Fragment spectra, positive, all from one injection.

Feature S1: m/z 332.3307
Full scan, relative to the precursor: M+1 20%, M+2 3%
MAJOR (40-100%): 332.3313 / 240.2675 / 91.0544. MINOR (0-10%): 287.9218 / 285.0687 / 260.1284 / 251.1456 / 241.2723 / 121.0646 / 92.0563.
[M]+ of C23H42N; a weak lead is Benzyl-dimethyl-tetradecylammonium, CCCCCCCCCCCCCC[N+](C)(C)Cc1ccccc1 or something close to it. Likely class: Benzene and substituted derivatives. This scan alone may not settle the call. Elutes at 1831 s. Energy setting: 15.
Structure candidates for C23H42N [M]+, most likely first: Benzyl-dimethyl-tetradecylammonium, CCCCCCCCCCCCCC[N+](C)(C)Cc1ccccc1 58%; benzyl-ethyl-methyl-tridecylazanium, CCCCCCCCCCCCC[N+](C)(CC)Cc1ccccc1 8%; not listed 34%
Annotated peaks: 332.3313 precursor; 240.2675 C16H34N+ loss of C7H8; 91.0544 C7H7+

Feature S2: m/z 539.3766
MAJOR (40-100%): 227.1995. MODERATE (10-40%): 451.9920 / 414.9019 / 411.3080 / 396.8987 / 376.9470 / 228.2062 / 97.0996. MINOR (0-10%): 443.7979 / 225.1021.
Low-mass fragments fit 97.0996 C7H13+. Formula: undetermined. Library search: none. The spectrum may be mixed. Elutes at 1839 s. Energy setting: 15.

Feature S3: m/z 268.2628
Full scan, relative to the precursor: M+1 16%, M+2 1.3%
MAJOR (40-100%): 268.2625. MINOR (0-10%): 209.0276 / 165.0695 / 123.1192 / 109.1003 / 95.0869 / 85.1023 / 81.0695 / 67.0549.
Best ion formula, uncertain: C17H34NO+. Elutes at 1840 s. Energy setting: 15.
Annotated peaks: 268.2625 precursor; 109.1003 C8H13+; 95.0869 C7H11+; 85.1023 C6H13+; 81.0695 C6H9+; 67.0549 C5H7+

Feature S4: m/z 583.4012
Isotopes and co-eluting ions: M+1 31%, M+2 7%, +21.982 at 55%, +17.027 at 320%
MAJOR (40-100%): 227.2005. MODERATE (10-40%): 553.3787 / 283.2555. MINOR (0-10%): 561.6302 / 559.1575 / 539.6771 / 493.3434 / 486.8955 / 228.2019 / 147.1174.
Best ion formula, uncertain: C29H59O11+. This ion alone may not settle the call. Elutes at 1845 s. Energy setting: 15.
Annotated peaks: 227.2005 C14H27O2+; 147.1174 C11H15+

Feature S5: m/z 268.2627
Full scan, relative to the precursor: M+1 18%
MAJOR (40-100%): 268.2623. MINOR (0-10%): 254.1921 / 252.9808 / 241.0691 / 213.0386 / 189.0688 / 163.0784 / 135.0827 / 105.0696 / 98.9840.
Best ion formula, uncertain: C17H34NO+. Possibly formed in the source. Elutes at 1822 s. Energy setting: 15.

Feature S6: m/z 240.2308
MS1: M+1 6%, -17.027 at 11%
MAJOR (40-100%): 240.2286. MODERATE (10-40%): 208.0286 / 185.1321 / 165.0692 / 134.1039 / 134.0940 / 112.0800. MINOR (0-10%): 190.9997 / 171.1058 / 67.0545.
Best ion formula, uncertain: C15H30NO+. Possibly formed in the source. Elutes at 1834 s. Energy setting: 15.

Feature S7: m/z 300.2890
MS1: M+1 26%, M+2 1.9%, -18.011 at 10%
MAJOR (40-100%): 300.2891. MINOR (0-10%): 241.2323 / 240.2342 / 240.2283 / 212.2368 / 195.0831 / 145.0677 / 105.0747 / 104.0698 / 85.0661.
Best ion formula, uncertain: C18H38NO2+. This scan alone may not settle the call. Elutes at 1831 s. Energy setting: 15.

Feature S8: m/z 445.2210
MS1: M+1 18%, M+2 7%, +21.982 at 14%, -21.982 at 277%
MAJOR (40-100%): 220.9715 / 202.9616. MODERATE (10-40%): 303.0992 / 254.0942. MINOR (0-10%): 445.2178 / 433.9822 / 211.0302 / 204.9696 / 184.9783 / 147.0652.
[M+Na]+ of C20H38O7S; a weak lead is Docusate, CCCCC(CC)COC(=O)CC(C(=O)OCC(CC)CCCC)S(=O)(=O)O or something close to it. Likely class: Fatty Acyls. This ion alone may not settle the call. Elutes at 1825 s. Energy setting: 15.
Annotated peaks: 445.2178 precursor; 147.0652 C6H11O4+

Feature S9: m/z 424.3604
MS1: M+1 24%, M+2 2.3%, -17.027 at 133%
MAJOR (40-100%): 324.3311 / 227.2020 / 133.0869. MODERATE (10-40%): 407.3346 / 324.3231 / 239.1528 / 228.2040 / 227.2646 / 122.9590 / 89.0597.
Best ion formula, uncertain: C22H50NO6+. This spectrum alone may not be enough to confirm it. Elutes at 1836 s. Energy setting: 15.
Annotated peaks: 407.3346 C22H47O6+ loss of NH3; 324.3231 C21H42NO+; 227.2020 C14H27O2+

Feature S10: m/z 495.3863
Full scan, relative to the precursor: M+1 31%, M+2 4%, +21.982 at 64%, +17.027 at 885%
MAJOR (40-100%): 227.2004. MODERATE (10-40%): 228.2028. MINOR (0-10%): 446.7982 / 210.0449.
Best ion formula, uncertain: C26H55O8+. This ion alone may not settle the call. Elutes at 1840 s. Energy setting: 15.
Annotated peaks: 227.2004 C14H27O2+

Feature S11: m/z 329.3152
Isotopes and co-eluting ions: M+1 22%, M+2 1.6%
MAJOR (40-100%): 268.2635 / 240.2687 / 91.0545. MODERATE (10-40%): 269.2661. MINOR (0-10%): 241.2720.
Best ion formula, uncertain: C19H41N2O2+. This spectrum alone may not be enough to confirm it. Elutes at 1821 s. Energy setting: 15.
Structure candidates for C19H40N2O2 [M+H]+, most likely first: N,N-dimethyl-3-(tetradecanoylamino)propan-1-amine oxide, CCCCCCCCCCCCCC(=O)NCCC[N+](C)(C)[O-] 33%; not listed 67%
Annotated peaks: 268.2635 C17H34NO+ loss of C2H7NO; 240.2687 C16H34N+ loss of C3H7NO2; 91.0545 C7H7+

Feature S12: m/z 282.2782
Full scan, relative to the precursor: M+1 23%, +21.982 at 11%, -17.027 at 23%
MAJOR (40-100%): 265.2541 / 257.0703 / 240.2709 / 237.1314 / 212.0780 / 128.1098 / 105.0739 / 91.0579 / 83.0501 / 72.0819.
Best ion formula, uncertain: C18H36NO+. Much of the strong signal is not assigned to this ion. Elutes at 1845 s. Energy setting: 15.

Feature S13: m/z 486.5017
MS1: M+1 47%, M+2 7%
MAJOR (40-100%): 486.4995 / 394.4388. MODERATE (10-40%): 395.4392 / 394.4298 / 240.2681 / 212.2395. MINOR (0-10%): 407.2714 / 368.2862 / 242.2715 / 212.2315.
Ion C34H64N+, likely [M]+ of C34H64N; structure open. Elutes at 1832 s. Energy setting: 15.
Structure candidates for C34H64N [M]+, most likely first: benzyl-dimethyl-pentacosylazanium, CCCCCCCCCCCCCCCCCCCCCCCCC[N+](C)(C)Cc1ccccc1 18%; benzyl-methyl-di(tridecyl)azanium, CCCCCCCCCCCCC[N+](C)(CCCCCCCCCCCCC)Cc1ccccc1 9%; benzyl-diethyl-tricosylazanium, CCCCCCCCCCCCCCCCCCCCCCC[N+](CC)(CC)Cc1ccccc1 3%; not listed 70%
Annotated peaks: 486.4995 precursor; 394.4388 C27H56N+ loss of C7H8; 240.2681 C16H34N+

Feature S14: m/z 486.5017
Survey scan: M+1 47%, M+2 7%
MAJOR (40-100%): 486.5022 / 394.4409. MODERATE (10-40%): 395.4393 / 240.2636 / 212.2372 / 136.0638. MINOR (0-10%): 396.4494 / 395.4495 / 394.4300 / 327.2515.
Best ion formula, uncertain: C34H64N+. Elutes at 1831 s. Energy setting: 15.
Annotated peaks: 486.5022 precursor; 394.4409 C27H56N+ loss of C7H8; 212.2372 C14H30N+

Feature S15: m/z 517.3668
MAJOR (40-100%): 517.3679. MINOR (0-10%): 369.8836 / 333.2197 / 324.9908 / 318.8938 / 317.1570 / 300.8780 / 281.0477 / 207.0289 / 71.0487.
The ion is C26H54NaO8+. This ion alone may not settle the call. The spectrum may be mixed. Elutes at 1843 s. Energy setting: 15.

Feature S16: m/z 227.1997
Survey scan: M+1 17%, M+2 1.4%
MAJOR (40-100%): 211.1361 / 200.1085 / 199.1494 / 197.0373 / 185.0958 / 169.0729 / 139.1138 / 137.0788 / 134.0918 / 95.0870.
Low-mass fragments fit 95.0870 C7H11+. Formula: undetermined. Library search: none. Elutes at 1835 s. Energy setting: 15.

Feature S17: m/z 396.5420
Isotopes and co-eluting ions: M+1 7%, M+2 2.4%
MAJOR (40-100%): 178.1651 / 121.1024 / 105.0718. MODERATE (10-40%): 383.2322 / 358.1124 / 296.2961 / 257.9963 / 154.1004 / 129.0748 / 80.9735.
Low-mass fragments fit 121.1024 C9H13+. Formula: undetermined. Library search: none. Elutes at 1845 s. Energy setting: 15.

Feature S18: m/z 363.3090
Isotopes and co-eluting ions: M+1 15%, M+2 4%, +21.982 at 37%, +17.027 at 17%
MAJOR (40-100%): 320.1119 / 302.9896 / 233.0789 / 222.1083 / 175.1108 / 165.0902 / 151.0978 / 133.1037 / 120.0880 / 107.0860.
Best ion formula, uncertain: C20H43O5+. This spectrum alone may not be enough to confirm it. Much of the strong signal is not assigned to this ion. Elutes at 1833 s. Energy setting: 15.

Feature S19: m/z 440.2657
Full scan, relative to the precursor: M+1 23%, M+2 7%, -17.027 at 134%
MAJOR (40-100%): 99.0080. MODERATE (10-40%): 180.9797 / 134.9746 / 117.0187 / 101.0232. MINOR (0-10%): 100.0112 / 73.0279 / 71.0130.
Best ion formula, uncertain: C20H42NO7S+. This ion alone may not settle the call. Elutes at 1825 s. Energy setting: 15.
Annotated peaks: 180.9797 C4H5O6S+; 134.9746 C3H3O4S+; 117.0187 C4H5O4+; 101.0232 C4H5O3+; 99.0080 C4H3O3+; 71.0130 C3H3O2+

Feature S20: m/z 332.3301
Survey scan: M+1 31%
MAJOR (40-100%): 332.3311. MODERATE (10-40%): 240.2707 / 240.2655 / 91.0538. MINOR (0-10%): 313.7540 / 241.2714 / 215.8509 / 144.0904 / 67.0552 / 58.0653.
Best ion formula, uncertain: C23H42N+. Elutes at 1842 s. Energy setting: 15.

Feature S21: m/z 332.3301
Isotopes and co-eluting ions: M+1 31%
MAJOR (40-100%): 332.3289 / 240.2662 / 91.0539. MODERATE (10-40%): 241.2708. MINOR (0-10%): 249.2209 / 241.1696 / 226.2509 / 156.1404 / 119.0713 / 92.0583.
[M]+ of C23H42N; a weak lead is Benzyl-dimethyl-tetradecylammonium, CCCCCCCCCCCCCC[N+](C)(C)Cc1ccccc1 or something close to it. This scan alone may not settle the call. Elutes at 1843 s. Energy setting: 15.
Structure candidates, most likely first: Benzyl-dimethyl-tetradecylammonium, CCCCCCCCCCCCCC[N+](C)(C)Cc1ccccc1 as [M]+ 53%; Piptamine(antibiotic), CCCCCCCCCCCCCCCN(C)Cc1ccccc1 as [M+H]+ 7%; N-benzylhexadecan-1-amine, CCCCCCCCCCCCCCCCNCc1ccccc1 as [M+H]+ 4%; not listed 36%
Annotated peaks: 332.3289 precursor; 240.2662 C16H34N+ loss of C7H8; 226.2509 C15H32N+; 91.0539 C7H7+

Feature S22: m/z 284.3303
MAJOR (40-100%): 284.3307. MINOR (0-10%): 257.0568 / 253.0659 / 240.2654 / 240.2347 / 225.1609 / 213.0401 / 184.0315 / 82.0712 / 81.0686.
Formula: undetermined. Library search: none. Elutes at 1829 s. Energy setting: 15.

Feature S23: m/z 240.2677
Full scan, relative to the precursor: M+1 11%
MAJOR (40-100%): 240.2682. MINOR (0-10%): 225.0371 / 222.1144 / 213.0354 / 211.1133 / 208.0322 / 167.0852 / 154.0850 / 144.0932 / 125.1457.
Best ion formula, uncertain: C16H34N+. Possibly formed in the source. Elutes at 1822 s. Energy setting: 15.

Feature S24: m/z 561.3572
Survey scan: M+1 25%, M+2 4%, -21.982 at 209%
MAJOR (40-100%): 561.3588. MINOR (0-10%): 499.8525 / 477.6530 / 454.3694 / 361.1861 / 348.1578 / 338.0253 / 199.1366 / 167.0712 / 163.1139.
Formula: undetermined. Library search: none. Elutes at 1845 s. Energy setting: 15.

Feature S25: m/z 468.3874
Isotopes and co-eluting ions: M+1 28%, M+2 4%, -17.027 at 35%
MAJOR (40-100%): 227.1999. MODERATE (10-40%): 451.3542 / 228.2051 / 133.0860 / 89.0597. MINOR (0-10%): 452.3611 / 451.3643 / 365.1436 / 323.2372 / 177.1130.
Best ion formula, uncertain: C24H54NO7+. This spectrum alone may not be enough to confirm it. Elutes at 1838 s. Energy setting: 15.
Structure candidates for C24H50O7 [M+NH4]+, most likely first: CCCCCCCCCCOCC(C)OCC(C)OCCOCCOCCOCCO (in silico) 11%; not listed 89%
Annotated peaks: 452.3611 C23H50NO7+ loss of CH4; 451.3643 C24H51O7+ loss of NH3; 227.1999 C14H27O2+

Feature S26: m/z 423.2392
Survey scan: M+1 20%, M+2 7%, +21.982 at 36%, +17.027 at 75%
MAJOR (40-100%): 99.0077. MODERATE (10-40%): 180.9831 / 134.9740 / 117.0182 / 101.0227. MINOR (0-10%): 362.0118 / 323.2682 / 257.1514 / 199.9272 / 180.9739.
Best ion formula, uncertain: C20H39O7S+. Elutes at 1825 s. Energy setting: 15.
Structure candidates for C20H38O7S [M+H]+, most likely first: Docusate, CCCCC(CC)COC(=O)CC(C(=O)OCC(CC)CCCC)S(=O)(=O)O 30%; not listed 70%
Annotated peaks: 257.1514 C17H21O2+; 134.9740 C3H3O4S+; 117.0182 C4H5O4+; 101.0227 C4H5O3+; 99.0077 C4H3O3+

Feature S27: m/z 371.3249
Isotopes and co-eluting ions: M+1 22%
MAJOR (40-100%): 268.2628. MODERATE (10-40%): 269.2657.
Best ion formula, uncertain: C21H43N2O3+. Elutes at 1841 s. Energy setting: 15.
Annotated peaks: 268.2628 C17H34NO+

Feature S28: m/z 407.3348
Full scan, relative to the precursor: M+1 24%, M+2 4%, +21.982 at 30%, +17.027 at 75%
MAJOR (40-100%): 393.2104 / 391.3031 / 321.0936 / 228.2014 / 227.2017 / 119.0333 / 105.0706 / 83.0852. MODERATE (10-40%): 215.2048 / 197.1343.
Low-mass fragments fit 83.0852 C6H11+. Formula: undetermined. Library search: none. Elutes at 1835 s. Energy setting: 15.

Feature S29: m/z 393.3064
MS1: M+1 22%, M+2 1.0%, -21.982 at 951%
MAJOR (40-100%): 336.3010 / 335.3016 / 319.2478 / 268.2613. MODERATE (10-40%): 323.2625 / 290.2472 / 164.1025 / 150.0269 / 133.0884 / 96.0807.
Likely Myristamidopropyl betaine, CCCCCCCCCCCCCC(=O)NCCC[N+](C)(C)CC(=O)[O-] or a close isomer (C21H42N2O3, [M+Na]+). This ion alone may not settle the call. Elutes at 1843 s. Energy setting: 15.
Annotated peaks: 323.2625 C17H36N2NaO2+ loss of C4H6O; 268.2613 C17H34NO+; 164.1025 C8H15NNaO+; 96.0807 C6H10N+

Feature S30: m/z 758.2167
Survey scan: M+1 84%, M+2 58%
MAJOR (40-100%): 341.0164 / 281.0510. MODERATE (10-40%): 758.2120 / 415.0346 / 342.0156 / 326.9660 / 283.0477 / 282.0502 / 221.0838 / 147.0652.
Likely siloxane background ion. Elutes at 1826 s. Energy setting: 15.

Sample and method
Mass spectrometer: Waters SYNAPT G2-S
